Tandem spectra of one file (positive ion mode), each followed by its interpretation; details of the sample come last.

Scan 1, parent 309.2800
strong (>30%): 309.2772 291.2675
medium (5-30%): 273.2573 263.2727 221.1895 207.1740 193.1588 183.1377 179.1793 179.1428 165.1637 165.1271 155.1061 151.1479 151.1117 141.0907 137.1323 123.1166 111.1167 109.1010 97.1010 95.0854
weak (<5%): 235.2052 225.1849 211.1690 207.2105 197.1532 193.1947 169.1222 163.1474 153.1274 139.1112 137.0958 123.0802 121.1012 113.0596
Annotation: Small ions: 169.1222 C10H17O2+, 165.1637 C12H21+, 165.1271 C11H17O+, 163.1474 C12H19+, 153.1274 C10H17O+, 151.1479 C11H19+, 151.1117 C10H15O+, 141.0907 C8H13O2+, 137.1323 C10H17+, 137.0958 C9H13O+, 123.1166 C9H15+, 123.0802 C8H11O+, 121.1012 C9H13+, 113.0596 C6H9O2+, 111.1167 C8H15+, 109.1010 C8H13+, 97.1010 C7H13+, 95.0854 C7H11+. It comes off at 26.9 min.

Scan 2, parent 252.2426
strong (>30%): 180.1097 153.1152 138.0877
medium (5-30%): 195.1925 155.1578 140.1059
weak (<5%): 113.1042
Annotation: Ion formula C15H30N3+; adduct and structure open. This scan alone may not settle the call. Some main peaks are unassigned, so the spectrum may be mixed. It comes off at 27.1 min.

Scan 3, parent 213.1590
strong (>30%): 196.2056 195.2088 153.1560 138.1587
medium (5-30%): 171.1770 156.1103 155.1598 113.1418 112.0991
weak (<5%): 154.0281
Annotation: Ion formula C11H21N2O2+; adduct and structure open. This scan alone may not settle the call. Some main peaks are unassigned, so the spectrum may be mixed. It comes off at 27.5 min.

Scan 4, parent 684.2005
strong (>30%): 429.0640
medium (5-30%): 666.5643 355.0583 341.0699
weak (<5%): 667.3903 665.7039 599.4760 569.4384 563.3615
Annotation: Likely siloxane background ion. This scan alone may not settle the call. It comes off at 27.0 min.

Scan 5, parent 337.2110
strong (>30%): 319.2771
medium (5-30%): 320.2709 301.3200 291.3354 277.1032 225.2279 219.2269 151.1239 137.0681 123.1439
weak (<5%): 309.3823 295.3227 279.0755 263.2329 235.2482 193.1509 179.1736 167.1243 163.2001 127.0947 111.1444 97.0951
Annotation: Ion formula C18H29N2O4+; adduct and structure open. This scan alone may not settle the call. Some main peaks are unassigned, so the spectrum may be mixed. It comes off at 27.1 min.

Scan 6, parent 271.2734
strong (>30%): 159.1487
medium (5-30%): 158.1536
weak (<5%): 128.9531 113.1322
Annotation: Likely formula C16H34N2O ([M+H]+, ion C16H35N2O+). Likely class: Organonitrogen compounds. It comes off at 26.9 min.
Candidates for C16H34N2O [M+H]+, with the chance of each: 23% N,N-dioctylnitrous amide, CCCCCCCCN(CCCCCCCC)N=O | 4% N,N-bis(2-ethylhexyl)nitrous amide, CCCCC(CC)CN(CC(CC)CCCC)N=O | 73% none of these
Peak assignments: m/z 159.1487 C8H19N2O+ loss of C8H16 | m/z 158.1536 C9H20NO+ loss of C7H15N | m/z 113.1322 C8H17+ loss of C8H18N2O

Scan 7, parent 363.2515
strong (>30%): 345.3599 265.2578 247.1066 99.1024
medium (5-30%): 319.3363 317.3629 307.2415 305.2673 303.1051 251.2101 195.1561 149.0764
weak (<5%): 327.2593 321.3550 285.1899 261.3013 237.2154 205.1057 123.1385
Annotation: Ion formula C22H35O4+; adduct and structure open. This scan alone may not settle the call. Some main peaks are unassigned, so the spectrum may be mixed. It comes off at 27.5 min.

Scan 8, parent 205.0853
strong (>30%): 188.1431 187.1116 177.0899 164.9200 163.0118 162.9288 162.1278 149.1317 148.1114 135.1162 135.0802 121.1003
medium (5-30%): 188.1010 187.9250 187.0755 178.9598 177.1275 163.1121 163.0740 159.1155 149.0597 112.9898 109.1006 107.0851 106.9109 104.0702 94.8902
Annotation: Best ion formula, uncertain: C12H13O3+. The call may need more than this one scan. It comes off at 27.0 min.

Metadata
Source: Homo sapiens
Acquired on: LTQ Orbitrap Velos
Extract: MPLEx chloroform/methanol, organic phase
Treatment: mock infection
Material: primary human airway epithelial cells
Time: 12 h
Method: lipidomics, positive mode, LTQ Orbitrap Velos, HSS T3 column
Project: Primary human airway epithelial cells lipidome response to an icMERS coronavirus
